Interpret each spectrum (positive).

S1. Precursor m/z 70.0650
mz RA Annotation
41.0385 0.006 C3H5+ loss of CH3N
43.0541 0.015 C3H7+ loss of HCN
68.0494 0.009
70.0650 1.000 C4H8N+ (precursor)
Result: Ion formula C4H8N+; adduct and structure open. May be an in-source fragment. (p = 0.99). RT 11.7 min. CE 50.

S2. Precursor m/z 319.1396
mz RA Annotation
83.0603 0.071 C4H7N2+
91.0541 0.109 C7H7+
93.0447 0.040
95.0603 0.070 C5H7N2+
110.0712 1.000 C5H8N3+
119.0490 0.059 C8H7O+
136.0756 0.188 C8H10NO+
156.0766 0.631 C6H10N3O2+
301.1291 0.032
Result: [M+H]+ of C15H18N4O4; probably YH dipeptide, NC(Cc1ccc(O)cc1)C(=O)NC(Cc1cnc[nH]1)C(=O)O or a near isomer. (p = 0.77). RT 11.7 min. CE 50.
Possible structures for C15H18N4O4 [M+H]+ (probability): 77% YH dipeptide, NC(Cc1ccc(O)cc1)C(=O)NC(Cc1cnc[nH]1)C(=O)O | 23% something else

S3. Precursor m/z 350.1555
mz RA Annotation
56.0495 0.267 C3H6N+
58.0653 0.084 C3H8N+
61.9140 0.077
70.0651 0.140 C4H8N+
74.0599 0.817 C3H8NO+
84.0446 0.305 C4H6NO+
84.0808 0.154 C5H10N+
84.0874 0.079
87.9335 0.075
102.0552 0.104 C4H8NO2+
112.0759 0.276 C6H10NO+
130.0499 0.157 C5H8NO3+
130.0863 1.000 C6H12NO2+
148.0603 0.324 C5H10NO4+
157.0977 0.123 C7H13N2O2+
175.1075 0.281 C7H15N2O3+
203.1040 0.108
206.1722 0.092
Result: Tentatively Thr-Thr-Glu, CC(O)C(N)C(=O)NC(C(=O)NC(CCC(=O)O)C(=O)O)C(C)O or a related isomer (C13H23N3O8, [M+H]+). (p = 0.53). RT 11.7 min. CE 50.
Possible structures for C13H23N3O8 [M+H]+ (probability): 53% Thr-Thr-Glu, CC(O)C(N)C(=O)NC(C(=O)NC(CCC(=O)O)C(=O)O)C(C)O | 47% something else

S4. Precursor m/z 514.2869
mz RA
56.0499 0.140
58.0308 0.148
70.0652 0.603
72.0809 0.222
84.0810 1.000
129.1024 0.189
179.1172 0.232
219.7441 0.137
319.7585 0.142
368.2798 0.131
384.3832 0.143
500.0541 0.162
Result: Small ions: 129.1024 C6H13N2O+, 84.0810 C5H10N+, 72.0809 C4H10N+, 70.0652 C4H8N+, 56.0499 C3H6N+. Often a marker: 84.0810 (lysine or pipecolate immonium), 70.0652 (proline immonium); isomers are possible. Tentative formulas, best first: C23H40N5O8+ (score 0.15, explains 67%). RT 11.7 min. CE 50.

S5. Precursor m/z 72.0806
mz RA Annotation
55.0541 1.000 C4H7+ loss of NH3
57.0572 0.144
72.0806 0.945 C4H10N+ (precursor)
Result: Ion formula C4H10N+; adduct and structure open. (p = 1.00). RT 11.7 min. CE 50.

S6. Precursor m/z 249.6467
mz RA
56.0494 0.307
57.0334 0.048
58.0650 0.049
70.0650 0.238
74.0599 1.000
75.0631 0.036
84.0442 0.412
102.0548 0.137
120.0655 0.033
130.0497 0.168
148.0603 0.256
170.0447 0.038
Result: No annotation. The spectrum may be mixed. RT 11.7 min. CE 50.

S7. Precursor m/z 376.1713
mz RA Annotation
69.0698 0.165 C5H9+
70.0287 0.174 C3H4NO+
70.0649 0.099 C4H8N+
72.0808 0.112 C4H10N+
74.0235 0.075 C2H4NO2+
84.0443 0.338 C4H6NO+
84.0807 0.462 C5H10N+
85.0843 0.166
86.0964 1.000 C5H12N+
98.0091 0.041
102.0549 0.137 C4H8NO2+
129.1020 0.155 C6H13N2O+
130.0499 0.254 C5H8NO3+
130.1064 0.051
148.0610 0.201 C5H10NO4+
165.8149 0.038
214.8651 0.039
217.0822 0.093 C8H13N2O5+
263.0884 0.271
Result: Ion C15H26N3O8+, likely [M+H]+ of C15H25N3O8; structure open. (p = 1.00). RT 11.7 min. CE 50.
Possible structures for C15H25N3O8 [M+H]+ (probability): 13% Leu-Asp-Glu, CC(C)CC(N)C(=O)NC(CC(=O)O)C(=O)NC(CCC(=O)O)C(=O)O | 8% Ile-Asp-Glu, CCC(C)C(N)C(=O)NC(CC(=O)O)C(=O)NC(CCC(=O)O)C(=O)O | 79% something else

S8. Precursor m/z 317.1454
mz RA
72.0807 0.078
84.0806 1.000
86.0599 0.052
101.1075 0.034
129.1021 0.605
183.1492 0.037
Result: Tentative formulas, best first: C12H21N4O6+ (score 0.83, explains 91%). The first would be C12H20N4O6 as [M+H]+. Under C12H21N4O6+: fragment formulas: 129.1021 C6H13N2O+, 86.0599 C4H8NO+, 84.0806 C5H10N+, 72.0807 C4H10N+. The spectrum may be mixed. RT 11.7 min. CE 50.

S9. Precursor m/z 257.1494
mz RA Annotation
55.0541 0.038
60.0555 0.069
67.0542 0.082 C5H7+
68.0494 0.032
70.0285 0.063 C3H4NO+
70.0650 1.000 C4H8N+
84.0807 0.550 C5H10N+
86.0966 0.120 C5H12N+
96.0809 0.036
98.0600 0.386 C5H8NO+
98.0964 0.725 C6H12N+
110.0709 0.053
112.0765 0.040 C6H10NO+
112.0870 0.115
112.1122 0.034
113.0343 0.033
126.0556 0.055 C6H8NO2+
129.1026 0.096 C6H13N2O+
139.0868 0.145 C7H11N2O+
167.0807 0.041 C8H11N2O2+ loss of C4H10O2
175.1197 0.052
209.0917 0.082 C10H13N2O3+ loss of C2H8O
Result: Ion C12H21N2O4+, likely [M+H]+ of C12H20N2O4; structure open. (p = 0.74) The spectrum may be mixed. RT 11.7 min. CE 50.
Possible structures for C12H20N2O4 [M+H]+ (probability): 8% CCC(C)C(NC(=O)C1CCCN1C=O)C(=O)O (in silico) | 7% CC(C)CC(NC(=O)C1CCCN1C=O)C(=O)O (in silico) | 85% something else

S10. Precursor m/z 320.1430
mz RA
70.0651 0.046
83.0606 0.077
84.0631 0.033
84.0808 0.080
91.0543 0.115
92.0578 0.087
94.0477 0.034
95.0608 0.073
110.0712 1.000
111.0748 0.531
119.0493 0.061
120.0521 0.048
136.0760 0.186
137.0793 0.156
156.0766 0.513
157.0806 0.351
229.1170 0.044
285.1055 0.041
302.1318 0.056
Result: [M+H]+ of C15H18N4O4; probably YH dipeptide, NC(Cc1ccc(O)cc1)C(=O)NC(Cc1cnc[nH]1)C(=O)O or a near isomer. The selected precursor is its M+1 isotope peak. (p = 0.72). RT 11.7 min. CE 50.

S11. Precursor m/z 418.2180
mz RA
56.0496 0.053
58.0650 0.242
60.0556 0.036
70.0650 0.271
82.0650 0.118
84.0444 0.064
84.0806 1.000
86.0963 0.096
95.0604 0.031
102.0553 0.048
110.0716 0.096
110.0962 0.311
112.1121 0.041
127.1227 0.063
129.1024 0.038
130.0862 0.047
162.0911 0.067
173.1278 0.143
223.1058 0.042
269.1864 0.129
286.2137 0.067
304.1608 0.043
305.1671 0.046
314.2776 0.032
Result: Tentative formulas, best first: C18H32N3O8+ (score 0.77, explains 85%). The first would be C18H31N3O8 as [M+H]+. Under C18H32N3O8+: fragment formulas: 269.1864 C14H25N2O3+, 173.1278 C8H17N2O2+, 162.0911 C10H12NO+, 130.0862 C6H12NO2+, 127.1227 C7H15N2+, 112.1121 C7H14N+, 110.0962 C7H12N+, 110.0716 C5H8N3+, 102.0553 C4H8NO2+, 86.0963 C5H12N+, 84.0806 C5H10N+, 84.0444 C4H6NO+, 82.0650 C5H8N+, 70.0650 C4H8N+, 58.0650 C3H8N+, 56.0496 C3H6N+. RT 11.7 min. CE 50.

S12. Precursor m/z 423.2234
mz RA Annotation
56.0493 0.034
84.0806 1.000 C5H10N+
101.1072 0.032
120.0806 0.167 C8H10N+
129.1021 0.280 C6H13N2O+
Result: Tentatively Lys-Phe-Glu, NCCCCC(N)C(=O)NC(Cc1ccccc1)C(=O)NC(CCC(=O)O)C(=O)O or a related isomer (C20H30N4O6, [M+H]+). (p = 0.70). RT 11.7 min. CE 50.
Possible structures for C20H30N4O6 [M+H]+ (probability): 70% Lys-Phe-Glu, NCCCCC(N)C(=O)NC(Cc1ccccc1)C(=O)NC(CCC(=O)O)C(=O)O | 30% something else

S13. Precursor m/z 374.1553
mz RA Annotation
50.8954 0.051
60.0446 0.067 C2H6NO+
70.0650 0.124 C4H8N+
72.0807 0.177 C4H10N+
79.9757 0.053
82.0653 0.090 C5H8N+
84.0806 1.000 C5H10N+
85.0396 0.208 C3H5N2O+
86.0967 0.090 C5H12N+
110.0602 0.095 C6H8NO+
129.1023 0.204 C6H13N2O+
130.0862 0.124 C6H12NO2+
147.1122 0.085 C6H15N2O2+
169.0969 0.068 C8H13N2O2+
199.1072 0.104 C9H15N2O3+
242.1518 0.087
286.1391 0.102 C12H20N3O5+ loss of C3H4O3
325.6513 0.052
Result: Ion formula probably C15H24N3O8+. (p = 0.69). RT 11.7 min. CE 50.

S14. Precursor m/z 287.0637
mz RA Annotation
53.0676 0.398
54.0075 0.521
58.9904 0.404
70.0652 1.000 C4H8N+
84.0805 0.986 C5H10N+
91.0024 0.447 C2H3O4+
110.0717 0.590
110.0964 0.725 C7H12N+
158.1375 0.475
Result: Tentatively Thr-Glu, CC(O)C(N)C(=O)NC(CCC(=O)O)C(=O)O or a related isomer (C9H16N2O6, [M+K]+). This ion alone may not settle the call. (p = 0.67). RT 11.7 min. CE 50.

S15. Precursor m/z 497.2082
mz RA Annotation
70.0650 1.000 C4H8N+
115.0867 0.038
127.0868 0.077 C6H11N2O+
141.1023 0.112 C7H13N2O+
169.0975 0.063 C8H13N2O2+
212.1390 0.032
215.1137 0.048 C8H15N4O3+
255.1447 0.079 C11H19N4O3+
312.1654 0.071 C12H26NO8+
480.2576 0.035
Result: Ion C18H33N4O12+, likely [2M+H]+ of C9H16N2O6; structure open. This ion alone may not settle the call. (p = 0.85) The spectrum may be mixed. RT 11.7 min. CE 50.

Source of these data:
Organism or sample type: Escherichia coli
Instrument: Thermo Orbitrap Exploris 240
Sample metadata: dose: 4x MIC; time: 2 h; material: culture supernatant; strain: clinical isolate
Dataset: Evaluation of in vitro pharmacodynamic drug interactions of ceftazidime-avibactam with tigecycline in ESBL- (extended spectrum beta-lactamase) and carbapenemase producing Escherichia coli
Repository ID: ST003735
